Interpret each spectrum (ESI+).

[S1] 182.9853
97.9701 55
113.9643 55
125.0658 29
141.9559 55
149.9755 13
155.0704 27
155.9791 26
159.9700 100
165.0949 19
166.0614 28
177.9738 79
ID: Reads as inorganic or metal-containing ion. Eluted at 133 s.

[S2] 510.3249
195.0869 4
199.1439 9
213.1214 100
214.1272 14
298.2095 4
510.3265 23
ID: Likely CC(C)C(N)C(=O)NC(C(=O)NC(C(=O)N1CCCC1C(=O)N1CCCC1C(=O)O)C(C)C)C(C)C or a close isomer (C25H43N5O6, [M+H]+). Likely class: Polypeptides. Eluted at 130 s.
Ranked candidates for C25H43N5O6 [M+H]+: CC(C)C(N)C(=O)NC(C(=O)NC(C(=O)N1CCCC1C(=O)N1CCCC1C(=O)O)C(C)C)C(C)C (0.74) | none of these (0.26)
Peak formulas, by exact mass: 199.1439 = C10H19N2O2+ | 298.2095 = C10H28N5O5+ | 510.3265 = C25H44N5O6+ (precursor)

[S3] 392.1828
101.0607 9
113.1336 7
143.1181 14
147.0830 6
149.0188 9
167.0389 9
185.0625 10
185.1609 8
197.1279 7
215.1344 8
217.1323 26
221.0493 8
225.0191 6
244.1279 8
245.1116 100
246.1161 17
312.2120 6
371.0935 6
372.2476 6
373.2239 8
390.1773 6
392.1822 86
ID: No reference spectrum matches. Formula: undetermined. Low-mass fragments fit 113.1336 C8H17+, 101.0607 C5H9O2+. Eluted at 125 s.

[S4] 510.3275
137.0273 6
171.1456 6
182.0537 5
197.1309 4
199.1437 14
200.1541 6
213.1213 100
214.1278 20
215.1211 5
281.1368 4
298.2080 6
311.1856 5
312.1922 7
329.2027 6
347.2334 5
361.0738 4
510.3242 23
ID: Likely CC(C)C(N)C(=O)NC(C(=O)NC(C(=O)N1CCCC1C(=O)N1CCCC1C(=O)O)C(C)C)C(C)C or a close isomer (C25H43N5O6, [M+H]+). Likely class: Polypeptides. Eluted at 123 s.
Ranked candidates for C25H43N5O6 [M+H]+: CC(C)C(N)C(=O)NC(C(=O)NC(C(=O)N1CCCC1C(=O)N1CCCC1C(=O)O)C(C)C)C(C)C (0.72) | none of these (0.28)
Peak formulas, by exact mass: 197.1309 = C15H17+ | 199.1437 = C10H19N2O2+ | 214.1278 = C8H16N5O2+ | 281.1368 = C15H21O5+ | 298.2080 = C10H28N5O5+ | 311.1856 = C17H27O5+ | 312.1922 = C15H26N3O4+ | 347.2334 = C20H31N2O3+ | 510.3242 = C25H44N5O6+ (precursor)

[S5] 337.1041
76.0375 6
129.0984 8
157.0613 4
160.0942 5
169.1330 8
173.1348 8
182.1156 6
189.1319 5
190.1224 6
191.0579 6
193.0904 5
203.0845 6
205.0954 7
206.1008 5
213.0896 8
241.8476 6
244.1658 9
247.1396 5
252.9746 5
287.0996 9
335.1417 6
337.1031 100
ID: Tentative composition C18H18NaO5+. This ion alone may not settle the call. Eluted at 127 s.

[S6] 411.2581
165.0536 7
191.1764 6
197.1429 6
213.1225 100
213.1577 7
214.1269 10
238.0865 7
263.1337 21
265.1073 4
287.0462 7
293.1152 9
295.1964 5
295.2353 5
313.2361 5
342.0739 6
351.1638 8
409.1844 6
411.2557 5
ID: [M+H]+ of C20H34N4O5; a weak lead is CC(C)C(N)C(=O)NC(C(=O)N1CCCC1C(=O)N1CCCC1C(=O)O)C(C)C or something close to it. A better scan would help confirm this. Eluted at 129 s.
Ranked candidates for C20H34N4O5 [M+H]+: CC(C)C(N)C(=O)NC(C(=O)N1CCCC1C(=O)N1CCCC1C(=O)O)C(C)C (0.64) | CC(C)C(N)C(=O)N1CCCC1C(=O)OC(=O)C1CCCN1C(=O)C(N)C(C)C (0.03) | none of these (0.33)
Peak formulas, by exact mass: 165.0536 = C9H9O3+ | 191.1764 = C9H23N2O2+ | 213.1225 = C10H17N2O3+ | 213.1577 = C11H21N2O2+ | 263.1337 = C9H19N4O5+ | 265.1073 = C14H17O5+ | 295.1964 = C11H27N4O5+ | 411.2557 = C20H35N4O5+ (precursor)

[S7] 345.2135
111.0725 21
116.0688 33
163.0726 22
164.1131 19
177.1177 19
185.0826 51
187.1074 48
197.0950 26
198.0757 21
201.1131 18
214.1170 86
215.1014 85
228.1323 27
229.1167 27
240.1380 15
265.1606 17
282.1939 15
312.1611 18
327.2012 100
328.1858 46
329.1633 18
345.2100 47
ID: Tentative composition C15H29N4O5+. A better scan would help confirm this. Eluted at 134 s.
Peak formulas, by exact mass: 185.0826 = C10H9N4+ | 187.1074 = C8H15N2O3+ | 198.0757 = C9H12NO4+ | 201.1131 = C10H17O4+ | 214.1170 = C9H16N3O3+ | 215.1014 = C9H15N2O4+ | 228.1323 = C10H18N3O3+ | 229.1167 = C10H17N2O4+ | 327.2012 = C15H27N4O4+ (H2O lost) | 328.1858 = C15H26N3O5+ (NH3 lost) | 345.2100 = C15H29N4O5+ (precursor)

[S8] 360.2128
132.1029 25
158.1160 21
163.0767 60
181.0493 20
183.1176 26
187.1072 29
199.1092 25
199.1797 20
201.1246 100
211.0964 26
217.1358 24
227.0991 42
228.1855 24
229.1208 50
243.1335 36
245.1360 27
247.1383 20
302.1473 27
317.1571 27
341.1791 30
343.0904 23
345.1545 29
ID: Tentative composition C16H30N3O6+. The call may need more than this one scan. Eluted at 125 s.

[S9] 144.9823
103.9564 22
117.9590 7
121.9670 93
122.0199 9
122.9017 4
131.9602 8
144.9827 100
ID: Reads as inorganic or metal-containing ion. Eluted at 120 s.

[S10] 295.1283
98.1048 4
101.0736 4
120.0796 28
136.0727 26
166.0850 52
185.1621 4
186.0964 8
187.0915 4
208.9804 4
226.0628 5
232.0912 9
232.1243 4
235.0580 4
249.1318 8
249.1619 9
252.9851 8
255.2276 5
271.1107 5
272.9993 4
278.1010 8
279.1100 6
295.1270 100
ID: Tentatively Glutamylphenylalanine, NC(CCC(=O)NC(Cc1ccccc1)C(=O)O)C(=O)O (C14H18N2O5, [M+H]+). Likely class: Carboxylic acids and derivatives. Eluted at 113 s.
Ranked candidates for C14H18N2O5 [M+H]+: Glutamylphenylalanine, NC(CCC(=O)NC(Cc1ccccc1)C(=O)O)C(=O)O (0.61) | none of these (0.39)
Peak formulas, by exact mass: 120.0796 = C8H10N+ | 166.0850 = C9H12NO2+ | 235.0580 = C12H11O5+ (C2H8N2 lost) | 278.1010 = C14H16NO5+ (NH3 lost) | 295.1270 = C14H19N2O5+ (precursor)

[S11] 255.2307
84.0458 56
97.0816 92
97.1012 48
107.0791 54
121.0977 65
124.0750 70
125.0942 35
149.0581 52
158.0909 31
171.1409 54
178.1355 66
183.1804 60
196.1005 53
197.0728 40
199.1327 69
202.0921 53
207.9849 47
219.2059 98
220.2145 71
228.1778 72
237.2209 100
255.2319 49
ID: Composition C16H31O2+; not identified further. Some main peaks are unassigned, so the spectrum may be mixed. Eluted at 131 s.

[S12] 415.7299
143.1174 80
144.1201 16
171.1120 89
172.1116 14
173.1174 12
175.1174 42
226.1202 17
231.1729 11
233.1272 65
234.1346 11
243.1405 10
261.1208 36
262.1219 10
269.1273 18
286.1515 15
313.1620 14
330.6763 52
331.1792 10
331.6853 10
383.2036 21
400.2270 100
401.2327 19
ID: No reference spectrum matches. Formula: undetermined. Low-mass fragments fit 172.1116 C12H14N+. Eluted at 135 s.

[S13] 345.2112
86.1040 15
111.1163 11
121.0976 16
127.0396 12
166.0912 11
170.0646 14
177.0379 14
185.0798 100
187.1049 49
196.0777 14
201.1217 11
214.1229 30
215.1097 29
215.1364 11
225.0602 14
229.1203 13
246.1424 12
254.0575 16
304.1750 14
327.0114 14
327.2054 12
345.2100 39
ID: Tentative composition C15H29N4O5+. A better scan would help confirm this. Eluted at 130 s.
Peak formulas, by exact mass: 111.1163 = C8H15+ | 121.0976 = C4H13N2O2+ | 127.0396 = C6H7O3+ | 185.0798 = C9H13O4+ | 201.1217 = C9H17N2O3+ | 214.1229 = C14H16NO+ | 246.1424 = C10H20N3O4+ (C5H9NO lost) | 345.2100 = C15H29N4O5+ (precursor)

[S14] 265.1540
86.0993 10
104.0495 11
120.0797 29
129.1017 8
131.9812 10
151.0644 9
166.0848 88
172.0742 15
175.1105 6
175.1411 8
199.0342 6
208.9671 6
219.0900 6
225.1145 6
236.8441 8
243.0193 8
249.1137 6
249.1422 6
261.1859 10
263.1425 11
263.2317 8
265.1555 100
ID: Likely formula C14H20N2O3 ([M+H]+, ion C14H21N2O3+). Eluted at 113 s.
Ranked candidates for C14H20N2O3 [M+H]+: 2-(5-aminopentanoylamino)-3-phenylpropanoic acid, NCCCCC(=O)NC(Cc1ccccc1)C(=O)O (0.17) | Valylphenylalanine, CC(C)C(N)C(=O)NC(Cc1ccccc1)C(=O)O (0.05) | 2-(butan-2-ylcarbamoylamino)-3-phenylpropanoic acid, CCC(C)NC(=O)NC(Cc1ccccc1)C(=O)O (0.03) | none of these (0.75)
Peak formulas, by exact mass: 104.0495 = C7H6N+ | 120.0797 = C8H10N+ | 129.1017 = C6H13N2O+ | 166.0848 = C9H12NO2+ (C5H9NO lost) | 172.0742 = C11H10NO+ (C3H11NO2 lost) | 175.1105 = C12H15O+ (C2H6N2O2 lost) | 265.1555 = C14H21N2O3+ (precursor)

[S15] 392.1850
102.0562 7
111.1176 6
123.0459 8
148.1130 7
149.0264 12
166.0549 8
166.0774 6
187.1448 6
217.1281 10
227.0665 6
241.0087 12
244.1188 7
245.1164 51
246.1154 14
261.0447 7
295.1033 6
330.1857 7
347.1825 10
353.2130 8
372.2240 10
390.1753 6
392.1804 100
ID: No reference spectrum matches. Formula: undetermined. Low-mass fragments fit 148.1130 C10H14N+, 111.1176 C8H15+. Eluted at 123 s.

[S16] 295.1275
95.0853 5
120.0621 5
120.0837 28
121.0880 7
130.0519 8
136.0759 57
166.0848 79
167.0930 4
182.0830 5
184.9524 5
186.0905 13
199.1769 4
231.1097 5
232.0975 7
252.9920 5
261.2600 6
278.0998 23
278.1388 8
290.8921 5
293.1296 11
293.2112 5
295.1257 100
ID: Tentatively Glutamylphenylalanine, NC(CCC(=O)NC(Cc1ccccc1)C(=O)O)C(=O)O (C14H18N2O5, [M+H]+). Eluted at 111 s.
Ranked candidates for C14H18N2O5 [M+H]+: Glutamylphenylalanine, NC(CCC(=O)NC(Cc1ccccc1)C(=O)O)C(=O)O (0.61) | none of these (0.39)
Peak formulas, by exact mass: 95.0853 = C7H11+ | 136.0759 = C8H10NO+ | 166.0848 = C9H12NO2+ | 186.0905 = C12H12NO+ | 232.0975 = C13H14NO3+ (CH5NO2 lost) | 278.0998 = C14H16NO5+ (NH3 lost) | 295.1257 = C14H19N2O5+ (precursor)

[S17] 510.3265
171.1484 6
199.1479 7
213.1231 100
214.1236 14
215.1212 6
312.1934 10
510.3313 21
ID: Likely CC(C)C(N)C(=O)NC(C(=O)NC(C(=O)N1CCCC1C(=O)N1CCCC1C(=O)O)C(C)C)C(C)C or a close isomer (C25H43N5O6, [M+H]+). Eluted at 126 s.
Ranked candidates for C25H43N5O6 [M+H]+: CC(C)C(N)C(=O)NC(C(=O)NC(C(=O)N1CCCC1C(=O)N1CCCC1C(=O)O)C(C)C)C(C)C (0.73) | none of these (0.27)
Peak formulas, by exact mass: 171.1484 = C9H19N2O+ | 199.1479 = C15H19+ | 213.1231 = C10H17N2O3+ | 510.3313 = C25H44N5O6+ (precursor)

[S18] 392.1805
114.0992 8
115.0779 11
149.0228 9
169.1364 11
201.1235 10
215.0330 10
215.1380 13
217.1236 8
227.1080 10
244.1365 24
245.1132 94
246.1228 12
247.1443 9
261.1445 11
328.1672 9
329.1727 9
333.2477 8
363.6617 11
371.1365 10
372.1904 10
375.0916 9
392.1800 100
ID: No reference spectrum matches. Formula: undetermined. Neutral losses: C6H10O4 to 246.1228. Eluted at 120 s.

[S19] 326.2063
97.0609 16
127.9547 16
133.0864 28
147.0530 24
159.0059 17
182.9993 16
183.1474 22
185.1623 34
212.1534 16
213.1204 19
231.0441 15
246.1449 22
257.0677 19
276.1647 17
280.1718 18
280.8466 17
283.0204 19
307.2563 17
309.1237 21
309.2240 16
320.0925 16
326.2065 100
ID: Tentative composition C16H28N3O4+. The call may need more than this one scan. Eluted at 123 s.

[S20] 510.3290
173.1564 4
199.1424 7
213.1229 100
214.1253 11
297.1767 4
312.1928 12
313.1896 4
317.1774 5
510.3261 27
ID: Tentative composition C25H44N5O6+. Eluted at 129 s.
Ranked candidates for C25H43N5O6 [M+H]+: CC(C)CC(N)C(=O)NC(C)C(=O)NC(CC(C)C)C(=O)N1CCCC1C(=O)N1CCCC1C(=O)O (0.09) | CC(C)C(N)C(=O)NC(C(=O)NC(C(=O)N1CCCC1C(=O)N1CCCC1C(=O)O)C(C)C)C(C)C (0.08) | CC(C)CC(N)C(=O)NC(CC(C)C)C(=O)NC(C)C(=O)N1CCCC1C(=O)N1CCCC1C(=O)O (in silico) (0.05) | CCC(C)C(NC(=O)C(C)N)C(=O)NC(CC(C)C)C(=O)N1CCCC1C(=O)N1CCCC1C(=O)O (0.04) | none of these (0.74)
Peak formulas, by exact mass: 213.1229 = C10H17N2O3+ | 297.1767 = C10H25N4O6+ | 510.3261 = C25H44N5O6+ (precursor)

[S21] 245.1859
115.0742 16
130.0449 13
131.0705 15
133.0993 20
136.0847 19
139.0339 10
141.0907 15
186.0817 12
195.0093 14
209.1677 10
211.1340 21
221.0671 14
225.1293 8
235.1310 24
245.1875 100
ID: Composition C12H25N2O3+; not identified further. A better scan would help confirm this. Eluted at 115 s.

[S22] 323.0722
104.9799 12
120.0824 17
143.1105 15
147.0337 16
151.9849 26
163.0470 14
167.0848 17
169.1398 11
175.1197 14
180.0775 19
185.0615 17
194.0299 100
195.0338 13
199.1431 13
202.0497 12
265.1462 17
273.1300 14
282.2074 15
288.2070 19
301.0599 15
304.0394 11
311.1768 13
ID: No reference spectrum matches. Candidate ion formulas, none certain: C11H19N2O5S2+, score 0.15. Neutral losses: C5H7NO3 to 194.0299. Eluted at 133 s.

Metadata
Organism: Homo sapiens
Acquired on: maXis
Preparation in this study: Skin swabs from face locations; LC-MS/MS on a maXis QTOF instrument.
Run details: treatment: Colgate facial cleanser; time: day 14, 88 hours after use; material: facial skin swab
Data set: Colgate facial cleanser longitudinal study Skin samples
